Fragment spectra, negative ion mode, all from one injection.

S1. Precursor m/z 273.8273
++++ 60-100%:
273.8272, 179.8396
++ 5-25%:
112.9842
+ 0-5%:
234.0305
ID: Likely inorganic or metal-containing ion. This scan alone may not settle the call. Confidence 0.78. Retention time: 30.6 min. Energy setting: 21.5.

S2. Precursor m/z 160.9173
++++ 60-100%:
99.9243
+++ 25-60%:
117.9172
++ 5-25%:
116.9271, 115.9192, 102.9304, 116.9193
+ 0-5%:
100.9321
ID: Likely inorganic or metal-containing ion. Confidence 0.80. The spectrum may be mixed. Retention time: 30.6 min. Energy setting: 21.5.

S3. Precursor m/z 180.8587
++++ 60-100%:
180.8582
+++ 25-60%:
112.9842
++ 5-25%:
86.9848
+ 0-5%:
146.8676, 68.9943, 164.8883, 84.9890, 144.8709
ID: Likely inorganic or metal-containing ion. Confidence 0.80. The spectrum may be mixed. Retention time: 30.6 min. Energy setting: 21.5.

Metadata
Species: Solanum lycopersicum
MS platform: Thermo Q Exactive Plus Orbitrap
Extract: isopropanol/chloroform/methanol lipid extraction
Method: C30 reversed phase, negative mode
Strain: Moneymaker
Treatment: hypoxia (48 h waterlogging)
Material: roots
Sample: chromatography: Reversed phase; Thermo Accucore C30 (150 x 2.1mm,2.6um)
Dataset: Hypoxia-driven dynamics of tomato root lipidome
